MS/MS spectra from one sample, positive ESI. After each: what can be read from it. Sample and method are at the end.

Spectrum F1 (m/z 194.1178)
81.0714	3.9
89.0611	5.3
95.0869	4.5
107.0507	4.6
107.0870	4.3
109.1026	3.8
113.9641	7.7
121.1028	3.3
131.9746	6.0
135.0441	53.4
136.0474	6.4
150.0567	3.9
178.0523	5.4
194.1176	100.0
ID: Composition C11H16NO2+; not identified further. A better scan would help confirm this. RT = 303 s.
Peak formulas, by exact mass: 194.1176 precursor; 135.0441 C8H7O2+ (C3H9N lost)

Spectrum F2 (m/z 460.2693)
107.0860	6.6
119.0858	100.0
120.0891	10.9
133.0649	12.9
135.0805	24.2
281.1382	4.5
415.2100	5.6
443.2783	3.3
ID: C26H38NO6+; most likely C26H34O6 as [M+NH4]+. No structure assigned. A better scan would help confirm this. RT = 305 s.
Peak formulas, by exact mass: 281.1382 C15H21O5+ (C11H17NO lost); 135.0805 C9H11O+; 133.0649 C9H9O+; 119.0858 C9H11+; 107.0860 C8H11+

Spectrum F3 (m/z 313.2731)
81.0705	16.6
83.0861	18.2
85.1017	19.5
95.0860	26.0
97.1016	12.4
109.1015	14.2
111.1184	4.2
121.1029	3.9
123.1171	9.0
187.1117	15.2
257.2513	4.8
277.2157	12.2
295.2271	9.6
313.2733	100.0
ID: A weak lead: MG 16:0, C19H38O4, [M+H-H2O]+. RT = 310 s.
Peak formulas, by exact mass: 313.2733 precursor; 123.1171 C9H15+ (C10H22O3 lost); 109.1015 C8H13+; 97.1016 C7H13+; 95.0860 C7H11+; 85.1017 C6H13+; 83.0861 C6H11+; 81.0705 C6H9+

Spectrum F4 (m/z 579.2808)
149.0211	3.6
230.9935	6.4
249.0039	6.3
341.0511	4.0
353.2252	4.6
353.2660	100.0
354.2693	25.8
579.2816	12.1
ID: Likely the lipid SQMG 16:0 (C25H48O11S, [M+Na]+). RT = 314 s.
Peak formulas, by exact mass: 579.2816 precursor; 353.2660 C19H38NaO4+; 341.0511 C9H18NaO10S+

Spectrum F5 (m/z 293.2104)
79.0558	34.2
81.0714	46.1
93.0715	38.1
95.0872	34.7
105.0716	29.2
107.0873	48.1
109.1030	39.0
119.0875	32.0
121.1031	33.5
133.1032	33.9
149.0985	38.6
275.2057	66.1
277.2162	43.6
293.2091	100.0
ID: No annotation. RT = 314 s

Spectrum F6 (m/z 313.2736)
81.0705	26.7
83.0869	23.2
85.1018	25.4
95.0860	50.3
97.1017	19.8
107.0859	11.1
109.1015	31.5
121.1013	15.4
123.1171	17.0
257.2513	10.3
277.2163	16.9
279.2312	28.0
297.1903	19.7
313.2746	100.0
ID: A weak lead: MG 16:0, C19H38O4, [M+H-H2O]+. RT = 316 s.
Peak formulas, by exact mass: 313.2746 precursor; 279.2312 C18H31O2+ (CH6O lost); 123.1171 C9H15+ (C10H22O3 lost); 121.1013 C9H13+ (C10H24O3 lost); 109.1015 C8H13+; 107.0859 C8H11+; 97.1017 C7H13+; 95.0860 C7H11+; 85.1018 C6H13+; 81.0705 C6H9+

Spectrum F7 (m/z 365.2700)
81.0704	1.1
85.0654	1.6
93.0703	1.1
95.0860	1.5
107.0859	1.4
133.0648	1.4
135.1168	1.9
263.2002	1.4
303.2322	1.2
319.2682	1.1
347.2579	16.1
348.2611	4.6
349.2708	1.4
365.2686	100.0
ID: C22H37O4+; most likely C22H36O4 as [M+H]+. No structure assigned. RT = 318 s.
Peak formulas, by exact mass: 365.2686 precursor; 347.2579 C22H35O3+ (H2O lost); 303.2322 C20H31O2+ (C2H6O2 lost); 263.2002 C17H27O2+ (C5H10O2 lost); 135.1168 C10H15+; 133.0648 C9H9O+; 107.0859 C8H11+; 95.0860 C7H11+; 93.0703 C7H9+; 85.0654 C5H9O+; 81.0704 C6H9+

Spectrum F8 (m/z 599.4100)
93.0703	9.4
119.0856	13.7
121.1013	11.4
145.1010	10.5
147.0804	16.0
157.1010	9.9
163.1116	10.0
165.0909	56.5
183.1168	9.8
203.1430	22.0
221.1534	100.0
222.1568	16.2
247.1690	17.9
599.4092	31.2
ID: Tentative composition C40H55O4+. Likely class: Prenol lipids. RT = 319 s.
Peak formulas, by exact mass: 599.4092 precursor; 247.1690 C16H23O2+; 221.1534 C14H21O2+; 203.1430 C14H19O+; 183.1168 C14H15+; 165.0909 C10H13O2+; 163.1116 C11H15O+; 157.1010 C12H13+; 147.0804 C10H11O+; 145.1010 C11H13+; 121.1013 C9H13+; 119.0856 C9H11+; 93.0703 C7H9+

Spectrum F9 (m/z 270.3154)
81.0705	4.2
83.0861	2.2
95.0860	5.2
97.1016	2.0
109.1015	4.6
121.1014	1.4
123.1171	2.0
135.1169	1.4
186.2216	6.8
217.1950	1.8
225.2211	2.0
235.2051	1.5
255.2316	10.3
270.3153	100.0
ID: Composition C18H40N+; not identified further. RT = 326 s

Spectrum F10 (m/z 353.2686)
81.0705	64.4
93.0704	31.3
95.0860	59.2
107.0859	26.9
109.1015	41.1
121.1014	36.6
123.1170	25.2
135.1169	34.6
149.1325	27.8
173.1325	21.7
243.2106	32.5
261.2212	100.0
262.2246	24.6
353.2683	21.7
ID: A weak lead: MG 18:3, C21H36O4, [M+H]+. RT = 327 s.
Peak formulas, by exact mass: 353.2683 precursor; 261.2212 C18H29O+ (C3H8O3 lost); 243.2106 C18H27+ (C3H10O4 lost); 173.1325 C13H17+ (C8H20O4 lost); 149.1325 C11H17+; 135.1169 C10H15+; 123.1170 C9H15+; 121.1014 C9H13+; 109.1015 C8H13+; 107.0859 C8H11+; 95.0860 C7H11+; 93.0704 C7H9+; 81.0705 C6H9+

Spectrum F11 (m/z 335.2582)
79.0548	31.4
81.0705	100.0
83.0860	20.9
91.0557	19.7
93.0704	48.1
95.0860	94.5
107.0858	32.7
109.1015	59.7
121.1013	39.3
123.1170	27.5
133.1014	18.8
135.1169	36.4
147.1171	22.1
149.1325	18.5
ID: Ranked ion formulas (unconfirmed): C21H35O3+, score 0.90. Assuming C21H35O3+: fragments: 149.1325 C11H17+, 147.1171 C11H15+, 135.1169 C10H15+, 133.1014 C10H13+, 123.1170 C9H15+, 121.1013 C9H13+, 109.1015 C8H13+, 107.0858 C8H11+, 95.0860 C7H11+, 93.0704 C7H9+, 83.0860 C6H11+, 81.0705 C6H9+, 79.0548 C6H7+. RT = 328 s

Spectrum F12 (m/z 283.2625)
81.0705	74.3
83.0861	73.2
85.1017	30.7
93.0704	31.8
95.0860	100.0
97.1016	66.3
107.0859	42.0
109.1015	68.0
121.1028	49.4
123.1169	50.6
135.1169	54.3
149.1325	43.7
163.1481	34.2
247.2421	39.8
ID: C18H35O2+; most likely C18H34O2 as [M+H]+. No structure assigned. Likely class: Fatty Acyls. RT = 332 s.
Peak formulas, by exact mass: 247.2421 C18H31+ (2 H2O lost); 149.1325 C11H17+ (C7H18O2 lost); 135.1169 C10H15+ (C8H20O2 lost); 123.1169 C9H15+ (C9H20O2 lost); 109.1015 C8H13+ (C10H22O2 lost); 107.0859 C8H11+ (C10H24O2 lost); 97.1016 C7H13+ (C11H22O2 lost); 95.0860 C7H11+ (C11H24O2 lost); 93.0704 C7H9+ (C11H26O2 lost); 85.1017 C6H13+ (C12H22O2 lost); 83.0861 C6H11+; 81.0705 C6H9+

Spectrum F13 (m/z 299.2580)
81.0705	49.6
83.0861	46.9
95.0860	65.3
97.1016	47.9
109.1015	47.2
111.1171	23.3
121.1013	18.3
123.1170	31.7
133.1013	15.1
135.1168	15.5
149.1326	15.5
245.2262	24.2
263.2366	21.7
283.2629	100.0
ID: Composition C18H35O3+; not identified further. RT = 337 s.
Peak formulas, by exact mass: 263.2366 C18H31O+ (2 H2O lost); 245.2262 C18H29+ (3 H2O lost); 149.1326 C11H17+ (C7H18O3 lost); 135.1168 C10H15+ (C8H20O3 lost); 133.1013 C10H13+ (C8H22O3 lost); 123.1170 C9H15+ (C9H20O3 lost); 121.1013 C9H13+ (C9H22O3 lost); 111.1171 C8H15+ (C10H20O3 lost); 109.1015 C8H13+ (C10H22O3 lost); 97.1016 C7H13+; 95.0860 C7H11+; 83.0861 C6H11+; 81.0705 C6H9+

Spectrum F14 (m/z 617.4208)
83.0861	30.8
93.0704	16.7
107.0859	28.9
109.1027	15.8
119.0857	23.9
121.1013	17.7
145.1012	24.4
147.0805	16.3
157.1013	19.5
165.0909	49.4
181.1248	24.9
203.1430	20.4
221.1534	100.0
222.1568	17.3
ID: C40H57O5+; most likely C40H56O5 as [M+H]+. No structure assigned. Likely class: Prenol lipids. RT = 342 s.
Peak formulas, by exact mass: 221.1534 C14H21O2+; 203.1430 C14H19O+; 165.0909 C10H13O2+; 157.1013 C12H13+; 147.0805 C10H11O+; 145.1012 C11H13+; 121.1013 C9H13+; 119.0857 C9H11+; 107.0859 C8H11+; 93.0704 C7H9+; 83.0861 C6H11+

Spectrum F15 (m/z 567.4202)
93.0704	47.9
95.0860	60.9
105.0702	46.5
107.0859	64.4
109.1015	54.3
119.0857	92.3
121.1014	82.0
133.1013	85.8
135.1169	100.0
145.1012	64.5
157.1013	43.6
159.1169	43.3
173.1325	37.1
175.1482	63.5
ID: C40H55O2+; most likely C40H54O2 as [M+H]+. No structure assigned. Likely class: Prenol lipids. RT = 344 s.
Peak formulas, by exact mass: 175.1482 C13H19+; 173.1325 C13H17+; 159.1169 C12H15+; 157.1013 C12H13+; 145.1012 C11H13+; 135.1169 C10H15+; 133.1013 C10H13+; 121.1014 C9H13+; 119.0857 C9H11+; 109.1015 C8H13+; 107.0859 C8H11+; 105.0702 C8H9+; 95.0860 C7H11+; 93.0704 C7H9+
Candidates for C40H54O2 [M+H]+, with the chance of each: Diatoxanthin, CC(C#CC1=C(C)CC(O)CC1(C)C)=CC=CC(C)=CC=CC=C(C)C=CC=C(C)C=CC1=C(C)CC(O)CC1(C)C (11%); other (89%)

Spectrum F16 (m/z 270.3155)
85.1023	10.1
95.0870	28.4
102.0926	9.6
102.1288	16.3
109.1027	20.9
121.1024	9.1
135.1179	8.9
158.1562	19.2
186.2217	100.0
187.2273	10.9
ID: Ranked ion formulas (unconfirmed): C18H40N+, score 0.36. RT = 348 s

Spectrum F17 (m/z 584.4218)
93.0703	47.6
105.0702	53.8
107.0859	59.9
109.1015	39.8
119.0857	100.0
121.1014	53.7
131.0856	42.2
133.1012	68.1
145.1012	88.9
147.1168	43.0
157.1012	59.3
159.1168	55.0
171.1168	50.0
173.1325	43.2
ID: Fragments with one fitting formula: 173.1325 C13H17+, 171.1168 C13H15+, 159.1168 C12H15+, 157.1012 C12H13+, 147.1168 C11H15+, 145.1012 C11H13+, 133.1012 C10H13+, 131.0856 C10H11+, 121.1014 C9H13+, 119.0857 C9H11+, 109.1015 C8H13+, 107.0859 C8H11+, 105.0702 C8H9+, 93.0703 C7H9+. Ranked ion formulas (unconfirmed): C36H59NO3P+, score 0.10. RT = 350 s

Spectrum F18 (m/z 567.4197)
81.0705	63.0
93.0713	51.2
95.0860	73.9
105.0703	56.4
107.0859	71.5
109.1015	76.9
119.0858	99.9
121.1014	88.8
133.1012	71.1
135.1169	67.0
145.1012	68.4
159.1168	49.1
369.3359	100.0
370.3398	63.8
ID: C40H55O2+; most likely C40H54O2 as [M+H]+. No structure assigned. Likely class: Prenol lipids. RT = 351 s.
Peak formulas, by exact mass: 159.1168 C12H15+; 145.1012 C11H13+; 135.1169 C10H15+; 133.1012 C10H13+; 121.1014 C9H13+; 119.0858 C9H11+; 109.1015 C8H13+; 107.0859 C8H11+; 105.0703 C8H9+; 95.0860 C7H11+; 81.0705 C6H9+
Candidates for C40H54O2 [M+H]+, with the chance of each: Diatoxanthin, CC(C#CC1=C(C)CC(O)CC1(C)C)=CC=CC(C)=CC=CC=C(C)C=CC=C(C)C=CC1=C(C)CC(O)CC1(C)C (10%); other (90%)

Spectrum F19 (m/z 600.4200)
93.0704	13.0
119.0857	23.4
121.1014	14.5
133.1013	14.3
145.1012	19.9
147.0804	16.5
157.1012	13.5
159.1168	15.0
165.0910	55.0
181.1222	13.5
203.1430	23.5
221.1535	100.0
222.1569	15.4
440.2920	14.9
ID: Fragments with one fitting formula: 159.1168 C12H15+, 157.1012 C12H13+, 145.1012 C11H13+, 133.1013 C10H13+, 121.1014 C9H13+, 119.0857 C9H11+, 93.0704 C7H9+. RT = 354 s

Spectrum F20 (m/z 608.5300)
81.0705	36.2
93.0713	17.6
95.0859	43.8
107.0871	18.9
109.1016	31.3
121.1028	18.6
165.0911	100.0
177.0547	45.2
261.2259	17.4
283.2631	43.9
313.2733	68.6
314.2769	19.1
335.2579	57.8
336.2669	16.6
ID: Fragments with one fitting formula: 109.1016 C8H13+, 95.0859 C7H11+, 81.0705 C6H9+. RT = 354 s

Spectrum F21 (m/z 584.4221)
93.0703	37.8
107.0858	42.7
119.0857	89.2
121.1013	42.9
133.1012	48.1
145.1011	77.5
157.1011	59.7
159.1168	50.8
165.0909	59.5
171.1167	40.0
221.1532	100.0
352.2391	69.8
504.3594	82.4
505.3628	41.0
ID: Fragments with one fitting formula: 171.1167 C13H15+, 159.1168 C12H15+, 157.1011 C12H13+, 145.1011 C11H13+, 133.1012 C10H13+, 121.1013 C9H13+, 119.0857 C9H11+, 107.0858 C8H11+, 93.0703 C7H9+. Ranked ion formulas (unconfirmed): C36H59NO3P+, score 0.11. RT = 356 s

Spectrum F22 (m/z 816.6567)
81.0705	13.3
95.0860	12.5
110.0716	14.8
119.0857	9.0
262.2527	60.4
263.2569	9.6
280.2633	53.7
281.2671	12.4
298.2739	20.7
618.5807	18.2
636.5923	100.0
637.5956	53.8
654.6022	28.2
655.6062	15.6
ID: A weak lead: HexCer 40:1;O4, C46H89NO10, [M+H]+. RT = 356 s.
Peak formulas, by exact mass: 655.6062 C44H79O3+ (C2H11NO7 lost); 654.6022 C40H80NO5+ (C6H10O5 lost); 637.5956 C44H77O2+ (C2H13NO8 lost); 636.5923 C40H78NO4+ (C6H12O6 lost); 618.5807 C40H76NO3+ (C6H14O7 lost); 298.2739 C18H36NO2+; 280.2633 C18H34NO+; 262.2527 C18H32N+; 119.0857 C9H11+; 95.0860 C7H11+; 81.0705 C6H9+

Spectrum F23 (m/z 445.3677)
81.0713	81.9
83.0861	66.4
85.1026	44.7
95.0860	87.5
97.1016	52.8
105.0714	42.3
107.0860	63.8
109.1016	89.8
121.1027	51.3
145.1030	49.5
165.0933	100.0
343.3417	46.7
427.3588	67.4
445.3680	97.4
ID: Tentative composition C29H49O3+. Some main peaks are unassigned, so the spectrum may be mixed. RT = 357 s

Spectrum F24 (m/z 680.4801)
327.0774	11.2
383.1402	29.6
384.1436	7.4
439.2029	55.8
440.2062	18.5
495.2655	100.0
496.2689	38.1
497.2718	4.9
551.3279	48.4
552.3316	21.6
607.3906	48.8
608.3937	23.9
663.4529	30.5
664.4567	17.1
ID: [M+NH4]+ of C42H63O4P, probably Tris(2,4-di-tert-butylphenyl)phosphate, CC(C)(C)c1ccc(OP(=O)(Oc2ccc(C(C)(C)C)cc2C(C)(C)C)Oc2ccc(C(C)(C)C)cc2C(C)(C)C)c(C(C)(C)C)c1. Likely class: Organic phosphoric acids and derivatives. RT = 358 s.
Peak formulas, by exact mass: 663.4529 C42H64O4P+ (NH3 lost); 607.3906 C38H56O4P+ (C4H11N lost); 551.3279 C34H48O4P+ (C8H19N lost); 495.2655 C30H40O4P+ (C12H27N lost); 439.2029 C26H32O4P+; 383.1402 C22H24O4P+; 327.0774 C18H16O4P+
Candidates for C42H63O4P [M+NH4]+, with the chance of each: Tris(2,4-di-tert-butylphenyl)phosphate, CC(C)(C)c1ccc(OP(=O)(Oc2ccc(C(C)(C)C)cc2C(C)(C)C)Oc2ccc(C(C)(C)C)cc2C(C)(C)C)c(C(C)(C)C)c1 (86%); other (14%)

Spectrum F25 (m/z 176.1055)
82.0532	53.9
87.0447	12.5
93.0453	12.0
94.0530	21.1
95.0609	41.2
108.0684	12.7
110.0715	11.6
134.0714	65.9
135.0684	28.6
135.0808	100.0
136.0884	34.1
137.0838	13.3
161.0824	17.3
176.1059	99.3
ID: Fragments with one fitting formula: 135.0808 C9H11O+, 134.0714 C7H8N3+, 110.0715 C5H8N3+, 87.0447 C4H7O2+. RT = 359 s

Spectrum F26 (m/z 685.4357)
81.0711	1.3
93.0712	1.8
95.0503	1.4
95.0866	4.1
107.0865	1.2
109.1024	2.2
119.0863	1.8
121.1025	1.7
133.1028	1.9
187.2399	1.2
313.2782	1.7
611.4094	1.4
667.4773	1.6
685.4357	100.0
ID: Composition C42H63NaO4P+; not identified further. Another ion of the same compound would help confirm this. RT = 361 s

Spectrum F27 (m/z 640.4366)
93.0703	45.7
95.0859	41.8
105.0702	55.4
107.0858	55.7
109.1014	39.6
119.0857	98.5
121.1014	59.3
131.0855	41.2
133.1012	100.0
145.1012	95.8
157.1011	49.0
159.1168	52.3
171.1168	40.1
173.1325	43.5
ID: Tentative composition C42H58NO4+. RT = 361 s.
Peak formulas, by exact mass: 173.1325 C13H17+; 171.1168 C13H15+; 159.1168 C12H15+; 157.1011 C12H13+; 145.1012 C11H13+; 133.1012 C10H13+; 131.0855 C10H11+; 121.1014 C9H13+; 119.0857 C9H11+; 109.1014 C8H13+; 107.0858 C8H11+; 105.0702 C8H9+; 95.0859 C7H11+; 93.0703 C7H9+

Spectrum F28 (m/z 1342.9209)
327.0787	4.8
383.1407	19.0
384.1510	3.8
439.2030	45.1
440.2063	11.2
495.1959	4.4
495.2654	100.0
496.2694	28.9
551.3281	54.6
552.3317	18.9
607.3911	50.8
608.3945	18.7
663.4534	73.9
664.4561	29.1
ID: Tentative composition C84H130NO8P2+. Another ion of the same compound would help confirm this. Some main peaks are unassigned, so the spectrum may be mixed. RT = 363 s

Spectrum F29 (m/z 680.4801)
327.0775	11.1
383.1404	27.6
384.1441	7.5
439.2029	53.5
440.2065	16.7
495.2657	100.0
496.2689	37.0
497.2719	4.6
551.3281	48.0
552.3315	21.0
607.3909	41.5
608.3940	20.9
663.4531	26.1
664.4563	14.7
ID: [M+NH4]+ of C42H63O4P, probably Tris(2,4-di-tert-butylphenyl)phosphate, CC(C)(C)c1ccc(OP(=O)(Oc2ccc(C(C)(C)C)cc2C(C)(C)C)Oc2ccc(C(C)(C)C)cc2C(C)(C)C)c(C(C)(C)C)c1. Likely class: Organic phosphoric acids and derivatives. RT = 364 s.
Peak formulas, by exact mass: 663.4531 C42H64O4P+ (NH3 lost); 607.3909 C38H56O4P+ (C4H11N lost); 551.3281 C34H48O4P+ (C8H19N lost); 495.2657 C30H40O4P+ (C12H27N lost); 439.2029 C26H32O4P+; 383.1404 C22H24O4P+; 327.0775 C18H16O4P+
Candidates for C42H63O4P [M+NH4]+, with the chance of each: Tris(2,4-di-tert-butylphenyl)phosphate, CC(C)(C)c1ccc(OP(=O)(Oc2ccc(C(C)(C)C)cc2C(C)(C)C)Oc2ccc(C(C)(C)C)cc2C(C)(C)C)c(C(C)(C)C)c1 (86%); other (14%)

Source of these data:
Source: Zea mays
Instrument: Q-Exactive
Method: Q-Exactive LC-MS/MS
Health: healthy
Title: 3D-Maize I
Repository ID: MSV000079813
